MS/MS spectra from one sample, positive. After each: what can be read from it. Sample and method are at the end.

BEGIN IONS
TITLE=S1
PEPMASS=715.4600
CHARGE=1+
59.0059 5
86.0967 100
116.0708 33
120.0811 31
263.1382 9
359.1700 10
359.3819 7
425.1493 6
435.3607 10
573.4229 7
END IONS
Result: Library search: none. Formula: undetermined. Small ions: 120.0811 C8H10N+, 116.0708 C5H10NO2+, 86.0967 C5H12N+. Commonly read as 120.0811 (phenylalanine immonium), 86.0967 (leucine or isoleucine immonium), though other structures fit. Observed at 7.9 min.

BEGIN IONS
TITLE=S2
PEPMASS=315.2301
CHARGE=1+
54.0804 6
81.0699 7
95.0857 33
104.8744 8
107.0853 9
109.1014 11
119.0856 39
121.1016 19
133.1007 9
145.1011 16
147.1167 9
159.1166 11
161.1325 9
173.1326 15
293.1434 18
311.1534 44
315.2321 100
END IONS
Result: Best ion formula, uncertain: C21H31O2+. Observed at 5.7 min.
Peak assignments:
- m/z 315.2321 C21H31O2+ precursor
- m/z 173.1326 C13H17+
- m/z 161.1325 C12H17+
- m/z 159.1166 C12H15+
- m/z 147.1167 C11H15+
- m/z 145.1011 C11H13+
- m/z 133.1007 C10H13+
- m/z 121.1016 C9H13+
- m/z 119.0856 C9H11+
- m/z 109.1014 C8H13+
- m/z 107.0853 C8H11+
- m/z 95.0857 C7H11+
- m/z 81.0699 C6H9+

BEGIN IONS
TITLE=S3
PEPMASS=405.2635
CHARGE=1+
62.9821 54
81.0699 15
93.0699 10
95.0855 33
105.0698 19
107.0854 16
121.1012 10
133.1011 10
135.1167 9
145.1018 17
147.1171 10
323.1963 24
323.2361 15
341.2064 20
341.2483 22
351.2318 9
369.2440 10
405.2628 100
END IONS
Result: Composition C24H37O5+; not identified further. Class: Steroids and steroid derivatives. Observed at 4.8 min.
Peak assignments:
- m/z 405.2628 C24H37O5+ precursor
- m/z 369.2440 C24H33O3+ (2 H2O lost)
- m/z 351.2318 C24H31O2+ (3 H2O lost)
- m/z 341.2483 C23H33O2+ (CH2O2 + H2O lost)
- m/z 323.2361 C23H31O+ (CH6O4 lost)
- m/z 147.1171 C11H15+
- m/z 145.1018 C11H13+
- m/z 135.1167 C10H15+
- m/z 133.1011 C10H13+
- m/z 121.1012 C9H13+
- m/z 107.0854 C8H11+
- m/z 105.0698 C8H9+
- m/z 95.0855 C7H11+
- m/z 93.0699 C7H9+
- m/z 81.0699 C6H9+

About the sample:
Source: Mus musculus
Instrument: Q Exactive
Sample: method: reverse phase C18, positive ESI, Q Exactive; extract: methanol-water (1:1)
Study: ABX 3D Mouse Plates 1-16
